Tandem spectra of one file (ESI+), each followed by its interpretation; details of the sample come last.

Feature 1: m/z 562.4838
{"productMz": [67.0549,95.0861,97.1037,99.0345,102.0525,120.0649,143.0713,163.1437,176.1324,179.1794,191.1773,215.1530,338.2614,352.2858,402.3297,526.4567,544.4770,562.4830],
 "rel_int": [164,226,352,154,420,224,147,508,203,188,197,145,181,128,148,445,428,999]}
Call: Ion formula probably C35H64NO4+. Eluted at 29.0 min.
Annotated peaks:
- 562.4830 = precursor
- 544.4770 = C35H62NO3+ loss of H2O
- 526.4567 = C35H60NO2+ loss of 2 H2O
- 352.2858 = C21H38NO3+
- 191.1773 = C14H23+
- 179.1794 = C13H23+
- 143.0713 = C7H11O3+
- 120.0649 = C4H10NO3+
- 95.0861 = C7H11+
- 67.0549 = C5H7+
Possible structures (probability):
- 35-aminobacteriohopane-31,32,33,34-tetrol, CC(CC(O)C(O)C(O)C(O)CN)C1CCC2(C)C1CCC1(C)C2CCC2C3(C)CCCC(C)(C)C3CCC21C as [M+H]+ (0.19)
- CC(CCC(O)C(O)C(O)C=O)C1CCC2(C)C1CCC1(C)C2CCC2C3(C)CCCC(C)(C)C3CCC21C as [M+NH4]+ (0.05)
- other (0.76)

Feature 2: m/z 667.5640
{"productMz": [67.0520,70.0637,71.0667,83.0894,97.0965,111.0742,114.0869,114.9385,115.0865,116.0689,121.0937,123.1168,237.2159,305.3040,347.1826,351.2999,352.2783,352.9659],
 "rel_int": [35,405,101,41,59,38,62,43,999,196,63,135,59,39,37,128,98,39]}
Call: C39H75N2O6+; most likely C39H74N2O6 as [M+H]+. No structure assigned. Class: Carboxylic acids and derivatives. Eluted at 28.8 min.
Annotated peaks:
- 123.1168 = C9H15+
- 116.0689 = C5H10NO2+
- 115.0865 = C5H11N2O+
- 70.0637 = C4H8N+
Possible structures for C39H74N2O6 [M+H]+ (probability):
- CCCCCCC=CCCCCCCCC(O)CC(=O)OC(CCCCCCCCCCCCC)CC(=O)NC(CCCN)C(=O)O (in silico) (0.11)
- other (0.89)

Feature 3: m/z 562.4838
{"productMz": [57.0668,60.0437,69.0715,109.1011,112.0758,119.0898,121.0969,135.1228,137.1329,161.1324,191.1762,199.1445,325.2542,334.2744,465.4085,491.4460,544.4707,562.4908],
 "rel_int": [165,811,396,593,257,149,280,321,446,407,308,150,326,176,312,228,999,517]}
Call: Mass differences fit H2O to 544.4707. Small ions: 137.1329 C10H17+, 69.0715 C5H9+, 60.0437 C2H6NO+. No formula scored well. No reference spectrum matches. Eluted at 28.8 min.

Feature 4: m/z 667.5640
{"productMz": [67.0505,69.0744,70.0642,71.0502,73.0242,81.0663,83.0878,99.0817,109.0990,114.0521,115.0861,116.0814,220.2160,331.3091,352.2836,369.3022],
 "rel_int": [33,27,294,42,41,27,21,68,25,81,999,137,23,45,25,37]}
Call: Ion formula probably C39H75N2O6+. Eluted at 29.1 min.
Annotated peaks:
- 331.3091 = C22H39N2+
- 115.0861 = C5H11N2O+
- 99.0817 = C6H11O+
- 71.0502 = C4H7O+
- 70.0642 = C4H8N+

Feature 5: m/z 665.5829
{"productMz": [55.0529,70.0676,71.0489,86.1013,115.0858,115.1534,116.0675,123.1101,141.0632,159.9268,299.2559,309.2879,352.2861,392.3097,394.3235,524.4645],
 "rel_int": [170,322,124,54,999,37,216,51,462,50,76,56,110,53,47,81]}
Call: Small ions: 115.0858 C5H11N2O+, 55.0529 C4H7+. No formula scored well. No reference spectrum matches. Eluted at 29.0 min.

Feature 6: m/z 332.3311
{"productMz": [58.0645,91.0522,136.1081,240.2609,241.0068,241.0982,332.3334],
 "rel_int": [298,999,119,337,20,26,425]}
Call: [M]+ of C23H42N; probably Benzyl-dimethyl-tetradecylammonium, CCCCCCCCCCCCCC[N+](C)(C)Cc1ccccc1 or a near isomer. Class: Benzene and substituted derivatives. A better scan would help confirm this. Eluted at 29.0 min.
Annotated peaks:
- 332.3334 = precursor
- 91.0522 = C7H7+
- 58.0645 = C3H8N+
Possible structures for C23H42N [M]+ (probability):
- Benzyl-dimethyl-tetradecylammonium, CCCCCCCCCCCCCC[N+](C)(C)Cc1ccccc1 (0.41)
- benzyl-(2-ethyldodecyl)-dimethylazanium, CCCCCCCCCCC(CC)C[N+](C)(C)Cc1ccccc1 (0.04)
- benzyl-dimethyl-(2-methyltridecyl)azanium, CCCCCCCCCCCC(C)C[N+](C)(C)Cc1ccccc1 (0.03)
- benzyl-dimethyl-(2-pentylnonyl)azanium, CCCCCCCC(CCCCC)C[N+](C)(C)Cc1ccccc1 (0.03)
- other (0.49)

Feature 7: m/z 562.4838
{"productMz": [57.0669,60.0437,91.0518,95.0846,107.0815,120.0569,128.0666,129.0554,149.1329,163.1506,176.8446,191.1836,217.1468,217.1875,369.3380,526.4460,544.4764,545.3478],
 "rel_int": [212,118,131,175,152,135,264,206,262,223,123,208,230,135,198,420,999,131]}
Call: Ion formula probably C35H64NO4+. Eluted at 29.0 min.
Annotated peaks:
- 544.4764 = C35H62NO3+ loss of H2O
- 369.3380 = C23H45O3+ loss of C12H19NO
- 149.1329 = C11H17+
- 129.0554 = C6H9O3+
- 95.0846 = C7H11+
- 60.0437 = C2H6NO+
Possible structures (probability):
- 35-aminobacteriohopane-31,32,33,34-tetrol, CC(CC(O)C(O)C(O)C(O)CN)C1CCC2(C)C1CCC1(C)C2CCC2C3(C)CCCC(C)(C)C3CCC21C as [M+H]+ (0.20)
- CC(CCC(O)C(O)C(O)C=O)C1CCC2(C)C1CCC1(C)C2CCC2C3(C)CCCC(C)(C)C3CCC21C as [M+NH4]+ (0.06)
- other (0.74)

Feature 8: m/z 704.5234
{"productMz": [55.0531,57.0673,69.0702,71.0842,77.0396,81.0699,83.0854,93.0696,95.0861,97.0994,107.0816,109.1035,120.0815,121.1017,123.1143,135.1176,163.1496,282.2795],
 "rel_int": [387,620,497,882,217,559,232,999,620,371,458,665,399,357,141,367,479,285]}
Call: Ion formula probably C38H75NO8P+. Eluted at 29.0 min.
Annotated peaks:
- 282.2795 = C18H36NO+
- 163.1496 = C12H19+
- 135.1176 = C10H15+
- 121.1017 = C9H13+
- 97.0994 = C7H13+
- 95.0861 = C7H11+
- 93.0696 = C7H9+
- 83.0854 = C6H11+
- 81.0699 = C6H9+
- 77.0396 = C6H5+
- 71.0842 = C5H11+
- 69.0702 = C5H9+
- 55.0531 = C4H7+

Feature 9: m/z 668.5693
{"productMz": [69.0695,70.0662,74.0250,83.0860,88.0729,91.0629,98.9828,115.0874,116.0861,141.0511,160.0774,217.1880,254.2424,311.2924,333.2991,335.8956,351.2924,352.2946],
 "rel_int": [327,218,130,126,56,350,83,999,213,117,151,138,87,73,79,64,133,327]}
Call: Small ions: 115.0874 C5H11N2O+, 83.0860 C6H11+, 74.0250 C2H4NO2+, 70.0662 C4H8N+, 69.0695 C5H9+. No formula scored well. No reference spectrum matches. Eluted at 29.1 min.

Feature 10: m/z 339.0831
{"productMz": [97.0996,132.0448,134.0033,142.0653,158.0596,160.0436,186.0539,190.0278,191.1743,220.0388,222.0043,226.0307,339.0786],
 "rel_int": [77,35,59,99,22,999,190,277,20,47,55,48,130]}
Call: C15H19N2O3S2+; most likely C15H18N2O3S2 as [M+H]+. No structure assigned. Class: Carboxylic acids and derivatives. Eluted at 28.9 min.
Annotated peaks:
- 339.0786 = precursor
- 226.0307 = C13H8NOS+ loss of C2H11NO2S
- 222.0043 = C10H8NOS2+ loss of C5H11NO2
- 186.0539 = C11H8NO2+ loss of C4H11NOS2
- 160.0436 = C6H10NO2S+ loss of C9H9NOS
- 142.0653 = C10H8N+ loss of C5H11NO3S2
- 97.0996 = C7H13+
Possible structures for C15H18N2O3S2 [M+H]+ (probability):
- Pyochelin Methyl Ester, COC(=O)C1CSC(C2CSC(c3ccccc3O)=N2)N1C (0.30)
- Thiazostatin B, CN1C(C2CSC(c3ccccc3O)=N2)SCC1(C)C(=O)O (0.22)
- other (0.48)

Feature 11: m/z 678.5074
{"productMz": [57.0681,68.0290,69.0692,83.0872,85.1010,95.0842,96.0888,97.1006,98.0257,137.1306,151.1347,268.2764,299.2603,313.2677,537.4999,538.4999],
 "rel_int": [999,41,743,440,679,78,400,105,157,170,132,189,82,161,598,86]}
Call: Ion formula probably C36H73NO8P+. Class: Glycerophospholipids. Eluted at 28.9 min.
Annotated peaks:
- 137.1306 = C10H17+
- 97.1006 = C7H13+
- 95.0842 = C7H11+
- 85.1010 = C6H13+
- 83.0872 = C6H11+
- 69.0692 = C5H9+
- 57.0681 = C4H9+

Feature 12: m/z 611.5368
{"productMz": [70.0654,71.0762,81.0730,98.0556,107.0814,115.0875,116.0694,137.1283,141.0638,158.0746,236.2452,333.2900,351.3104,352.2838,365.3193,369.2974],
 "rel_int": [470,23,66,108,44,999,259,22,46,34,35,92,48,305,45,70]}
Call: Ion formula probably C36H71N2O5+. Eluted at 28.9 min.
Annotated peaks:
- 369.2974 = C22H41O4+
- 365.3193 = C22H41N2O2+
- 352.2838 = C21H38NO3+
- 333.2900 = C21H37N2O+
- 141.0638 = C6H9N2O2+
- 116.0694 = C5H10NO2+
- 115.0875 = C5H11N2O+
- 107.0814 = C3H11N2O2+
- 70.0654 = C4H8N+

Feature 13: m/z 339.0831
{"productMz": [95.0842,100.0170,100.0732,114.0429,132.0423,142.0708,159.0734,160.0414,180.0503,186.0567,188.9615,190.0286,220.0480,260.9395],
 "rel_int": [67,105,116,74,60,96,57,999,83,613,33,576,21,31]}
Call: C15H19N2O3S2+; most likely C15H18N2O3S2 as [M+H]+. No structure assigned. Class: Carboxylic acids and derivatives. Eluted at 28.8 min.
Annotated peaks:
- 180.0503 = C6H14NOS2+ loss of C9H5NO2
- 160.0414 = C6H10NO2S+ loss of C9H9NOS
- 132.0423 = C8H6NO+
- 95.0842 = C7H11+
Possible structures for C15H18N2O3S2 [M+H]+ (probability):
- Pyochelin Methyl Ester, COC(=O)C1CSC(C2CSC(c3ccccc3O)=N2)N1C (0.30)
- Thiazostatin B, CN1C(C2CSC(c3ccccc3O)=N2)SCC1(C)C(=O)O (0.22)
- other (0.48)

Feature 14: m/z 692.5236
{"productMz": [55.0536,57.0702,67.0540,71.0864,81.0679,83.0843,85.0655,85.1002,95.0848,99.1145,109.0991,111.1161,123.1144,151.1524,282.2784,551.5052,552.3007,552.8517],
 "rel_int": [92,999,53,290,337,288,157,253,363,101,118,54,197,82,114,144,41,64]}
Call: Likely the lipid PE 32:0 (C37H74NO8P, [M+H]+). Eluted at 28.8 min.
Annotated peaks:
- 551.5052 = C35H67O4+ loss of C2H8NO4P
- 282.2784 = C18H36NO+
- 111.1161 = C8H15+
- 109.0991 = C8H13+
- 95.0848 = C7H11+
- 85.1002 = C6H13+
- 85.0655 = C5H9O+
- 83.0843 = C6H11+
- 81.0679 = C6H9+
- 71.0864 = C5H11+
- 67.0540 = C5H7+
- 57.0702 = C4H9+
- 55.0536 = C4H7+

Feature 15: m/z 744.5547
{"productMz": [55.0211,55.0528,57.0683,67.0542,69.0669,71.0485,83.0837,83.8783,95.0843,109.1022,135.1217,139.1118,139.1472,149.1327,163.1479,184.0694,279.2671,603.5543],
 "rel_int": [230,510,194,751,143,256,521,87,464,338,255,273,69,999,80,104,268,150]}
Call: Ion formula probably C41H79NO8P+. Class: Glycerophospholipids. Eluted at 28.8 min.
Annotated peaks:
- 279.2671 = C19H35O+
- 163.1479 = C12H19+
- 149.1327 = C11H17+
- 139.1472 = C10H19+
- 139.1118 = C9H15O+
- 109.1022 = C8H13+
- 95.0843 = C7H11+
- 83.0837 = C6H11+
- 71.0485 = C4H7O+
- 67.0542 = C5H7+
- 57.0683 = C4H9+
- 55.0528 = C4H7+

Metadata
Organism: Streptomyces sp.
Instrument: 6530A Q-TOF LC/MS
Study design: Extracts of environmental Streptomyces and Nocardia actinobacterial isolates from Mexico were profiled by LC-MS/MS for natural products discovery. The design is a survey of isolates without treatment groups.
Sample metadata: strain: KL109B; latitude and longitude as deposited: 18.06 N, 89.48 W
Project: Mexican Actinobacterial Isolates
Tags: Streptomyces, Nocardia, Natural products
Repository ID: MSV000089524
